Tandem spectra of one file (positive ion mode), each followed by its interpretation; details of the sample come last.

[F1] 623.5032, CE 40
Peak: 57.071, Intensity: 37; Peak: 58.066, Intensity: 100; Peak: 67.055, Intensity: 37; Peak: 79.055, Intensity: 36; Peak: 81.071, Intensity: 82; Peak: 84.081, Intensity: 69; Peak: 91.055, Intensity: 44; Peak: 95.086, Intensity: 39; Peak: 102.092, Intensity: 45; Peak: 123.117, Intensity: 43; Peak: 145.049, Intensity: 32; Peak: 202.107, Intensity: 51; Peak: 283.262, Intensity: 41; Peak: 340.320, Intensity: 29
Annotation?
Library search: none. Formula: undetermined. Fragments with one fitting formula: 123.117 C9H15+, 95.086 C7H11+, 91.055 C7H7+, 84.081 C5H10N+, 81.071 C6H9+, 79.055 C6H7+, 67.055 C5H7+, 58.066 C3H8N+, 57.071 C4H9+. Possible markers: 91.055 (benzyl or tropylium), 84.081 (lysine or pipecolate immonium). The spectrum may be mixed. RT = 288 s

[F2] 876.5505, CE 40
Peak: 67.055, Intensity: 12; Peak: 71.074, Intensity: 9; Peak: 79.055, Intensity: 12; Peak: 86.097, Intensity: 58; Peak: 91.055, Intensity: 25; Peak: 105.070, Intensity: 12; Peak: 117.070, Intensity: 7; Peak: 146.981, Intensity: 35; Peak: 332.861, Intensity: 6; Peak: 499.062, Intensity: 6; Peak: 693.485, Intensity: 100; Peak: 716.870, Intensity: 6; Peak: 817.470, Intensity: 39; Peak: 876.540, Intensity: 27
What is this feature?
Likely the lipid PC 42:10 (C50H80NO8P, [M+Na]+). (p = 0.78). RT = 300 s.
Annotated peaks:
- 146.981 C2H5NaO4P+
- 117.070 C9H9+
- 105.070 C8H9+
- 91.055 C7H7+
- 86.097 C5H12N+
- 79.055 C6H7+
- 67.055 C5H7+

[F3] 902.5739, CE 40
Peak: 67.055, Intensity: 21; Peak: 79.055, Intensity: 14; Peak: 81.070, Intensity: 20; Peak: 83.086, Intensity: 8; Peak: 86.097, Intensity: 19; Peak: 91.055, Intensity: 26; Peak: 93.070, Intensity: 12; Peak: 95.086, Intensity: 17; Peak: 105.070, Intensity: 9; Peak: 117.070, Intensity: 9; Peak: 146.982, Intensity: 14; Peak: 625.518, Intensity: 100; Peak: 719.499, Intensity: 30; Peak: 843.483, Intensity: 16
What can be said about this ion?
Composition C47H85NO13P+; not identified further. A better scan would help confirm this. (p = 0.94). RT = 312 s.
Annotated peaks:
- 117.070 C9H9+
- 105.070 C8H9+
- 95.086 C7H11+
- 93.070 C7H9+
- 91.055 C7H7+
- 83.086 C6H11+
- 81.070 C6H9+
- 79.055 C6H7+
- 67.055 C5H7+

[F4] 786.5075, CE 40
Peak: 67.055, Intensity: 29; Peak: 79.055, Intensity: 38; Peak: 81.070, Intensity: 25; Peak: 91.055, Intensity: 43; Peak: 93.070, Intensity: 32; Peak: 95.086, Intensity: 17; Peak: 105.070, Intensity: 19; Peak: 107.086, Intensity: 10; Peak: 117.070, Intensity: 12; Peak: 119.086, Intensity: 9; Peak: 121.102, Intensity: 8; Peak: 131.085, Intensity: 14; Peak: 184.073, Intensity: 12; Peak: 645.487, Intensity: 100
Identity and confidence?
Composition C45H73NO8P+; not identified further. Class: Glycerophospholipids. (p = 1.00). RT = 280 s.
Annotated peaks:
- 184.073 C5H15NO4P+
- 131.085 C10H11+
- 121.102 C9H13+
- 119.086 C9H11+
- 117.070 C9H9+
- 107.086 C8H11+
- 105.070 C8H9+
- 95.086 C7H11+
- 93.070 C7H9+
- 91.055 C7H7+
- 81.070 C6H9+
- 79.055 C6H7+
- 67.055 C5H7+

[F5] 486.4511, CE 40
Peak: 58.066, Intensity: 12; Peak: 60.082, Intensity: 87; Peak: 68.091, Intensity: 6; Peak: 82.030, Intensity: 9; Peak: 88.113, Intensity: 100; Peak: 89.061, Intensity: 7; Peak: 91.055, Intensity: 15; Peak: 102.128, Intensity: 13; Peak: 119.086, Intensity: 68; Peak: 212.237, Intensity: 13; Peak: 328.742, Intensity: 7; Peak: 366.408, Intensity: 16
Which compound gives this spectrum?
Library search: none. Ranked ion formulas (unconfirmed): C29H60NO4+ 0.91. If C29H60NO4+: fragments: 366.408 C25H52N+, 212.237 C14H30N+, 119.086 C9H11+, 102.128 C6H16N+, 91.055 C7H7+, 88.113 C5H14N+, 60.082 C3H10N+, 58.066 C3H8N+. The spectrum may be mixed. RT = 284 s

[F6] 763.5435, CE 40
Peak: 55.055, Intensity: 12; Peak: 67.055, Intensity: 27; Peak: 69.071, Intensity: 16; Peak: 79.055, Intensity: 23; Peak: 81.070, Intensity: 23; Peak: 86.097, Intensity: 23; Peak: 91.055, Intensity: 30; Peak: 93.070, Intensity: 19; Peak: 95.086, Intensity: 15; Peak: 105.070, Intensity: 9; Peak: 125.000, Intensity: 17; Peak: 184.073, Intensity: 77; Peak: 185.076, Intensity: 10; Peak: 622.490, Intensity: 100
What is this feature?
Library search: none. Formula: undetermined. Fragments with one fitting formula: 105.070 C8H9+, 95.086 C7H11+, 93.070 C7H9+, 91.055 C7H7+, 86.097 C5H12N+, 81.070 C6H9+, 79.055 C6H7+, 69.071 C5H9+, 67.055 C5H7+, 55.055 C4H7+. Possible markers: 91.055 (benzyl or tropylium). The spectrum may be mixed. RT = 323 s

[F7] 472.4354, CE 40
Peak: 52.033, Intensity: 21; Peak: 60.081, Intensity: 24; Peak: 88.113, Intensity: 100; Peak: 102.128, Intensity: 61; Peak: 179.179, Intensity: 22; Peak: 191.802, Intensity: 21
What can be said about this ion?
Best ion formula, uncertain: C28H58NO4+. (p = 0.61). RT = 284 s.
Annotated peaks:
- 179.179 C13H23+

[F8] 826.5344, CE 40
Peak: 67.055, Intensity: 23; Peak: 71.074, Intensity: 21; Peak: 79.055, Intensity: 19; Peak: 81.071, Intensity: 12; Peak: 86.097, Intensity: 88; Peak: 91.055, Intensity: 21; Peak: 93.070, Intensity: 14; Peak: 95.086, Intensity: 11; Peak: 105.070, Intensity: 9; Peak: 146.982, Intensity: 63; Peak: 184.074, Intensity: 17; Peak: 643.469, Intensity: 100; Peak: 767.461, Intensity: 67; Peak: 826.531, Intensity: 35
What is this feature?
C46H78NNaO8P+; most likely C46H78NO8P as [M+Na]+. No structure assigned. Class: Glycerophospholipids. (p = 0.81). RT = 304 s.
Annotated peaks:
- 826.531 precursor
- 767.461 C43H69NaO8P+ (C3H9N lost)
- 146.982 C2H5NaO4P+
- 105.070 C8H9+
- 95.086 C7H11+
- 93.070 C7H9+
- 91.055 C7H7+
- 86.097 C5H12N+
- 81.071 C6H9+
- 79.055 C6H7+
- 67.055 C5H7+

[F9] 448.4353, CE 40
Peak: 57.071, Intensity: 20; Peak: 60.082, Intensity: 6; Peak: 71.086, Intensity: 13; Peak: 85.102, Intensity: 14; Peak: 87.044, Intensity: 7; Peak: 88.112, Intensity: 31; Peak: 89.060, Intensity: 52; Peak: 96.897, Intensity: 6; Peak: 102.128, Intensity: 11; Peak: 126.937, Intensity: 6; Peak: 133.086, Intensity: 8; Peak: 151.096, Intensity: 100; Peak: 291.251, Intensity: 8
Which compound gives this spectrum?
Best ion formula, uncertain: C26H58NO4+. Class: Organooxygen compounds. (p = 0.85). RT = 301 s.
Annotated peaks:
- 151.096 C6H15O4+
- 87.044 C4H7O2+
- 85.102 C6H13+
- 71.086 C5H11+
- 57.071 C4H9+

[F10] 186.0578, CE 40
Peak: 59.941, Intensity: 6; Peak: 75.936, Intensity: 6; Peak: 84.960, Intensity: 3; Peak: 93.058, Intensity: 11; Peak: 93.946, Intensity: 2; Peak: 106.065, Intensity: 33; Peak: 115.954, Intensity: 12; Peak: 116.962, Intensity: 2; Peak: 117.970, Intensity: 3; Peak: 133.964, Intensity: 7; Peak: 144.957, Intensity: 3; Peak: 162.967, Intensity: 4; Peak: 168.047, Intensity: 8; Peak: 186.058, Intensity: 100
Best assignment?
Best ion formula, uncertain: C8H12NO2S+. This spectrum alone may not be enough to confirm it. (p = 0.64). RT = 307 s.
Annotated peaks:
- 186.058 precursor
- 168.047 C8H10NOS+ (H2O lost)
- 106.065 C7H8N+ (CH4O2S lost)
- 93.058 C6H7N+•

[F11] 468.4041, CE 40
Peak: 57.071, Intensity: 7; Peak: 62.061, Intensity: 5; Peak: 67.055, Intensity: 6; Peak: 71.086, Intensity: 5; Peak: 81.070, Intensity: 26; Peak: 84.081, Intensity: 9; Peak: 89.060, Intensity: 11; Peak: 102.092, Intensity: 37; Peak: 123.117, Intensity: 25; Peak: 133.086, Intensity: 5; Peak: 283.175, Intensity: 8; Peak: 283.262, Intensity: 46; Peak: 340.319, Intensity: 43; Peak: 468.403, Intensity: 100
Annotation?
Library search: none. Formula: undetermined. Fragments with one fitting formula: 123.117 C9H15+, 89.060 C4H9O2+, 84.081 C5H10N+, 81.070 C6H9+, 71.086 C5H11+, 67.055 C5H7+, 62.061 C2H8NO+, 57.071 C4H9+. Possible markers: 89.060 (polyethylene glycol unit), 84.081 (lysine or pipecolate immonium). RT = 298 s

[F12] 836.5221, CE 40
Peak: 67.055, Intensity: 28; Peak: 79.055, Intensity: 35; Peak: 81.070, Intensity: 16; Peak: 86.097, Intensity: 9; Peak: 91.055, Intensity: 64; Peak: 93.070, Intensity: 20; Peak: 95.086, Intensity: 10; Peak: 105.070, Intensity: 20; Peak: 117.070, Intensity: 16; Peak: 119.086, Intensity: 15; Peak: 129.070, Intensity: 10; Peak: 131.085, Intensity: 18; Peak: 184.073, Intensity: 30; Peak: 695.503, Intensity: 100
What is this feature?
Composition C49H75NO8P+; not identified further. Class: Glycerophospholipids. A better scan would help confirm this. (p = 0.98). RT = 297 s.
Annotated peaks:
- 184.073 C5H15NO4P+
- 131.085 C10H11+
- 129.070 C10H9+
- 119.086 C9H11+
- 117.070 C9H9+
- 105.070 C8H9+
- 95.086 C7H11+
- 93.070 C7H9+
- 91.055 C7H7+
- 86.097 C5H12N+
- 81.070 C6H9+
- 79.055 C6H7+
- 67.055 C5H7+

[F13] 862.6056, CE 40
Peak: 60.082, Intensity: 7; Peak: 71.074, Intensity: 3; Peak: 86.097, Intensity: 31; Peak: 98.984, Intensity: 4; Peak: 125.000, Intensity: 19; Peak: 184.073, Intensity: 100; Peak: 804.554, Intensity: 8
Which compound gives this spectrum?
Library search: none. Formula: undetermined. Fragments with one fitting formula: 86.097 C5H12N+, 60.082 C3H10N+. RT = 305 s

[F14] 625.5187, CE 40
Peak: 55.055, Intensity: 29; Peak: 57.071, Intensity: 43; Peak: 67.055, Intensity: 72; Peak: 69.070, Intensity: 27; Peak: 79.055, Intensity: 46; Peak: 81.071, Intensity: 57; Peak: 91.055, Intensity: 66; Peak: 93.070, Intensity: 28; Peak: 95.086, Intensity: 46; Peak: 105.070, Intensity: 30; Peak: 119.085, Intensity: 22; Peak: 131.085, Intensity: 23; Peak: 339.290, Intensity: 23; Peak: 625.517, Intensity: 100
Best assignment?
C41H69O4+; most likely C41H70O5 as [M+H-H2O]+. No structure assigned. Class: Glycerolipids. (p = 0.89). RT = 312 s.
Annotated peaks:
- 625.517 precursor
- 339.290 C21H39O3+
- 131.085 C10H11+
- 119.085 C9H11+
- 105.070 C8H9+
- 95.086 C7H11+
- 93.070 C7H9+
- 91.055 C7H7+
- 81.071 C6H9+
- 79.055 C6H7+
- 69.070 C5H9+
- 67.055 C5H7+
- 57.071 C4H9+
- 55.055 C4H7+

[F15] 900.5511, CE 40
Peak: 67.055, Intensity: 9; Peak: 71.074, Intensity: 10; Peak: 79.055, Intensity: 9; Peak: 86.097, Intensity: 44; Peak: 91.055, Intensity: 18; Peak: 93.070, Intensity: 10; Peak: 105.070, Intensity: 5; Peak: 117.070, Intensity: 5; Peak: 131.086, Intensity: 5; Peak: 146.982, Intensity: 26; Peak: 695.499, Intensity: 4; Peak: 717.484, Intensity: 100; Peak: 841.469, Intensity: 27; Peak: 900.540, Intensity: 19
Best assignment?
Likely the lipid PC 44:12 (C52H80NO8P, [M+Na]+). (p = 0.75). RT = 282 s.
Annotated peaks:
- 146.982 C2H5NaO4P+
- 131.086 C10H11+
- 117.070 C9H9+
- 105.070 C8H9+
- 93.070 C7H9+
- 91.055 C7H7+
- 86.097 C5H12N+
- 79.055 C6H7+
- 67.055 C5H7+

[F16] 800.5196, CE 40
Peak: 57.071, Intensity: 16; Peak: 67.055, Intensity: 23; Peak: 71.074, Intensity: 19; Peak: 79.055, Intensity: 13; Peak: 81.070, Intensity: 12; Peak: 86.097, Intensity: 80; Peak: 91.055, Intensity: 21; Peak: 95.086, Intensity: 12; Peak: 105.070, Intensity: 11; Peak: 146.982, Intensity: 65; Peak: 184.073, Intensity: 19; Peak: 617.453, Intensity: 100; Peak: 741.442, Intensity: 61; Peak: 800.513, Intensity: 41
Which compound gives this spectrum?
C44H76NNaO8P+; most likely C44H76NO8P as [M+Na]+. No structure assigned. Class: Glycerophospholipids. (p = 0.96). RT = 290 s.
Annotated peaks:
- 800.513 precursor
- 146.982 C2H5NaO4P+
- 105.070 C8H9+
- 95.086 C7H11+
- 91.055 C7H7+
- 86.097 C5H12N+
- 81.070 C6H9+
- 79.055 C6H7+
- 67.055 C5H7+
- 57.071 C4H9+

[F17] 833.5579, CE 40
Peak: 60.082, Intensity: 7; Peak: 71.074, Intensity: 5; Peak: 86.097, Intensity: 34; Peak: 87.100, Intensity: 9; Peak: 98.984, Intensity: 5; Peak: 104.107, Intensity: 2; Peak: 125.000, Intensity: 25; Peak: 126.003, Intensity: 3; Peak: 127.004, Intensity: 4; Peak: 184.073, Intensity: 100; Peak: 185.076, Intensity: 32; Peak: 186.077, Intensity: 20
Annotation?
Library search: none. Formula: undetermined. Fragments with one fitting formula: 86.097 C5H12N+, 60.082 C3H10N+. The spectrum may be mixed. RT = 317 s

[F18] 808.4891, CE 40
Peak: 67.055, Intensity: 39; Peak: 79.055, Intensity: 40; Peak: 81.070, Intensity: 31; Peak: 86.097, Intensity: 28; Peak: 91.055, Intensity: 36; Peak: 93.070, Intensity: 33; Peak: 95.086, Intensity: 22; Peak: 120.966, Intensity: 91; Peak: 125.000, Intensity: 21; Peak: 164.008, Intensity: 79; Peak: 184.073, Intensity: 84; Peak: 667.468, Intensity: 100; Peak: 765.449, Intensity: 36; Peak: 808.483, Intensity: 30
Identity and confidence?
Best ion formula, uncertain: C45H72NNaO8P+. (p = 0.82). RT = 282 s.
Annotated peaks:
- 808.483 precursor
- 765.449 C43H67NaO8P+ (C2H5N lost)
- 164.008 C2H8NNaO4P+
- 95.086 C7H11+
- 93.070 C7H9+
- 91.055 C7H7+
- 86.097 C5H12N+
- 81.070 C6H9+
- 79.055 C6H7+
- 67.055 C5H7+

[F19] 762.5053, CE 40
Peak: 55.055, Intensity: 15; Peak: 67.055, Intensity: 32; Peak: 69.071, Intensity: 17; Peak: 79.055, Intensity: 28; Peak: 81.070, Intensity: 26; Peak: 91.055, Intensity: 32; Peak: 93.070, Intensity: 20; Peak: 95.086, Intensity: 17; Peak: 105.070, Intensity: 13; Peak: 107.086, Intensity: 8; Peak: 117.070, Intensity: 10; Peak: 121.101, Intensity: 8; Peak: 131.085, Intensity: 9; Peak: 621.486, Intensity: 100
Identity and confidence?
Composition C43H73NO8P+; not identified further. Class: Glycerophospholipids. (p = 1.00). RT = 318 s.
Annotated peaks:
- 131.085 C10H11+
- 121.101 C9H13+
- 117.070 C9H9+
- 107.086 C8H11+
- 105.070 C8H9+
- 95.086 C7H11+
- 93.070 C7H9+
- 91.055 C7H7+
- 81.070 C6H9+
- 79.055 C6H7+
- 69.071 C5H9+
- 67.055 C5H7+
- 55.055 C4H7+

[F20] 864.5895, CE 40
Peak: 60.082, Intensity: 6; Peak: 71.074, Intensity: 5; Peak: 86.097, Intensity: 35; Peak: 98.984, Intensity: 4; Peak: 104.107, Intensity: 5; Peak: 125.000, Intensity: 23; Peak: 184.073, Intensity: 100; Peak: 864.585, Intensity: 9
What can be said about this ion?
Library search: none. Formula: undetermined. Fragments with one fitting formula: 104.107 C5H14NO+, 86.097 C5H12N+, 60.082 C3H10N+. RT = 310 s

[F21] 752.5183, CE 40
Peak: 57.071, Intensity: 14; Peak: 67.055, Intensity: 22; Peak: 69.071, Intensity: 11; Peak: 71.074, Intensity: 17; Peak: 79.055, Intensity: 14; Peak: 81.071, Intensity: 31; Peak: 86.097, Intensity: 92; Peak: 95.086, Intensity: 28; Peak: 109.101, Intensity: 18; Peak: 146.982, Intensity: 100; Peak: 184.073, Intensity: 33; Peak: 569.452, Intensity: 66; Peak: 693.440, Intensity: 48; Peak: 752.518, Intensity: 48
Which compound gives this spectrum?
C40H76NNaO8P+; most likely C40H76NO8P as [M+Na]+. No structure assigned. (p = 0.87). RT = 326 s.
Annotated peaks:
- 752.518 precursor
- 146.982 C2H5NaO4P+
- 109.101 C8H13+
- 95.086 C7H11+
- 86.097 C5H12N+
- 81.071 C6H9+
- 79.055 C6H7+
- 69.071 C5H9+
- 67.055 C5H7+
- 57.071 C4H9+

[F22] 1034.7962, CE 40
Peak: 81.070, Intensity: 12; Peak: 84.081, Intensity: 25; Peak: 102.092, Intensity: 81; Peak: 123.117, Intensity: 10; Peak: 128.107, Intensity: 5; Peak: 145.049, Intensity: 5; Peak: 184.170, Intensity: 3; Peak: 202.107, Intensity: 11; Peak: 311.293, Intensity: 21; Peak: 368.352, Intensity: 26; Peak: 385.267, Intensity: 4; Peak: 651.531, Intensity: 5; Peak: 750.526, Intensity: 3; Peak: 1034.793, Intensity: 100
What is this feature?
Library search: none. Formula: undetermined. Fragments with one fitting formula: 123.117 C9H15+, 84.081 C5H10N+, 81.070 C6H9+. Possible markers: 84.081 (lysine or pipecolate immonium). RT = 327 s

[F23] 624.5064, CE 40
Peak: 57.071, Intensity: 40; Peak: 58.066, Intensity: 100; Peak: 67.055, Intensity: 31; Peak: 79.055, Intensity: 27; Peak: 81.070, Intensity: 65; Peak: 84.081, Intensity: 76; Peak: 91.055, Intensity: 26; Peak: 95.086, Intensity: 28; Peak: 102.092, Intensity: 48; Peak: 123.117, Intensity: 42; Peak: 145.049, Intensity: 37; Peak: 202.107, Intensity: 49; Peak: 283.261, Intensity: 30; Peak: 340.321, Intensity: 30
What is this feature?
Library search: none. Formula: undetermined. Fragments with one fitting formula: 123.117 C9H15+, 95.086 C7H11+, 91.055 C7H7+, 84.081 C5H10N+, 81.070 C6H9+, 79.055 C6H7+, 67.055 C5H7+, 58.066 C3H8N+, 57.071 C4H9+. Possible markers: 91.055 (benzyl or tropylium), 84.081 (lysine or pipecolate immonium). The spectrum may be mixed. RT = 290 s

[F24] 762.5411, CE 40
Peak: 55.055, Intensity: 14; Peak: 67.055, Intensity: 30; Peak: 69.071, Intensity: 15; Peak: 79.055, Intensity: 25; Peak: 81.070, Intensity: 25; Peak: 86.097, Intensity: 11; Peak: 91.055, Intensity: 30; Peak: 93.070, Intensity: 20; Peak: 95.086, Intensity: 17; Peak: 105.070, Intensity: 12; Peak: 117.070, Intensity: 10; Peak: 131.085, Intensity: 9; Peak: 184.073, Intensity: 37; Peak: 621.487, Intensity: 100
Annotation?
Best ion formula, uncertain: C44H77NO7P+. Another ion of the same compound would help confirm this. (p = 0.86) The spectrum may be mixed. RT = 322 s.
Annotated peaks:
- 184.073 C5H15NO4P+
- 131.085 C10H11+
- 117.070 C9H9+
- 105.070 C8H9+
- 95.086 C7H11+
- 93.070 C7H9+
- 91.055 C7H7+
- 86.097 C5H12N+
- 81.070 C6H9+
- 79.055 C6H7+
- 69.071 C5H9+
- 67.055 C5H7+
- 55.055 C4H7+

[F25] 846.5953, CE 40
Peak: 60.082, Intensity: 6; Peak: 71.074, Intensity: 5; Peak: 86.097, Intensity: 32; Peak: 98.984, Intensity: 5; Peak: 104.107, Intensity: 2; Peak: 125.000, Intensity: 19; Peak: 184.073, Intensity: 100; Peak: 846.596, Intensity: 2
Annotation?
Best ion formula, uncertain: C49H85NO8P+. Class: Glycerophospholipids. (p = 0.82). RT = 315 s.
Annotated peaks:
- 846.596 precursor
- 184.073 C5H15NO4P+
- 125.000 C2H6O4P+
- 98.984 H4O4P+
- 86.097 C5H12N+
- 60.082 C3H10N+

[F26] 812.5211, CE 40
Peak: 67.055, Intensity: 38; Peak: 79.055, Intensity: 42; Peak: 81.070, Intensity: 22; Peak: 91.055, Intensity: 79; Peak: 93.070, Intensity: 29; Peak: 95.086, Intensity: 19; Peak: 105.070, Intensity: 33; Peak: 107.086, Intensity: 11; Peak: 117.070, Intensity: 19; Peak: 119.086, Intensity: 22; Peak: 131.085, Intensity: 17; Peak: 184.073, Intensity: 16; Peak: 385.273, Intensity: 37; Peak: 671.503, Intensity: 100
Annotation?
Composition C47H75NO8P+; not identified further. (p = 1.00). RT = 320 s.
Annotated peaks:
- 184.073 C5H15NO4P+
- 131.085 C10H11+
- 119.086 C9H11+
- 117.070 C9H9+
- 107.086 C8H11+
- 105.070 C8H9+
- 95.086 C7H11+
- 93.070 C7H9+
- 91.055 C7H7+
- 81.070 C6H9+
- 79.055 C6H7+
- 67.055 C5H7+

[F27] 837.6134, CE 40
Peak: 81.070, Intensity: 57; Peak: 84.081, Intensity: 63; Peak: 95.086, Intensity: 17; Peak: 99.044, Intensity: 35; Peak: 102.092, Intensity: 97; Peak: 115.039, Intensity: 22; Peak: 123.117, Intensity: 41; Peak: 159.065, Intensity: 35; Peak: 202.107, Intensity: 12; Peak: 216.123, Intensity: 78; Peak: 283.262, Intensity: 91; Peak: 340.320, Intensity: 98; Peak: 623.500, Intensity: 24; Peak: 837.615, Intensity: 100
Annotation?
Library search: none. Formula: undetermined. Fragments with one fitting formula: 123.117 C9H15+, 115.039 C5H7O3+, 95.086 C7H11+, 84.081 C5H10N+, 81.070 C6H9+. Possible markers: 84.081 (lysine or pipecolate immonium). RT = 320 s

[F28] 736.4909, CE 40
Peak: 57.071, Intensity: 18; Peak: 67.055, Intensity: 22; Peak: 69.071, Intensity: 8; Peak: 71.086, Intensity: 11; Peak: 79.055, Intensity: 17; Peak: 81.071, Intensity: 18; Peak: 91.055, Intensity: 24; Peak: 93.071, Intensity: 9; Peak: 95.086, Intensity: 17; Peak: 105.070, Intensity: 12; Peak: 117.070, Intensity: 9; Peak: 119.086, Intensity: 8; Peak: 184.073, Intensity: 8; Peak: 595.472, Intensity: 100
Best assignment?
Composition C41H71NO8P+; not identified further. Class: Glycerophospholipids. (p = 1.00). RT = 307 s.
Annotated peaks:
- 184.073 C5H15NO4P+
- 119.086 C9H11+
- 117.070 C9H9+
- 105.070 C8H9+
- 95.086 C7H11+
- 93.071 C7H9+
- 91.055 C7H7+
- 81.071 C6H9+
- 79.055 C6H7+
- 71.086 C5H11+
- 69.071 C5H9+
- 67.055 C5H7+
- 57.071 C4H9+

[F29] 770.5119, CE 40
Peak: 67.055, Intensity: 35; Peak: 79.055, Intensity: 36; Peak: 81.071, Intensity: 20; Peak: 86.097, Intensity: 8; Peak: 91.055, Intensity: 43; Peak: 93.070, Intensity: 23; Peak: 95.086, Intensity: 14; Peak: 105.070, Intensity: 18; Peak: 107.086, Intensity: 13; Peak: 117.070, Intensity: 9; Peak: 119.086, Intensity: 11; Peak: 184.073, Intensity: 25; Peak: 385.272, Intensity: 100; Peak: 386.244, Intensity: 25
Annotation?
Best ion formula, uncertain: C45H73NO7P+. Class: Glycerophospholipids. (p = 0.90). RT = 314 s.
Annotated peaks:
- 184.073 C5H15NO4P+
- 119.086 C9H11+
- 117.070 C9H9+
- 107.086 C8H11+
- 105.070 C8H9+
- 95.086 C7H11+
- 93.070 C7H9+
- 91.055 C7H7+
- 86.097 C5H12N+
- 81.071 C6H9+
- 79.055 C6H7+
- 67.055 C5H7+

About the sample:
Source: Mus musculus
Mass spectrometer: Thermo Q Exactive Plus Orbitrap
Time: 3 days post-surgery
Material: heart
Treatment: transverse aortic constriction
Method: positive ion mode, reversed phase C18
Genotype: Fgf21 floxed control (wild type)
Sample: sample source: Heart
Title: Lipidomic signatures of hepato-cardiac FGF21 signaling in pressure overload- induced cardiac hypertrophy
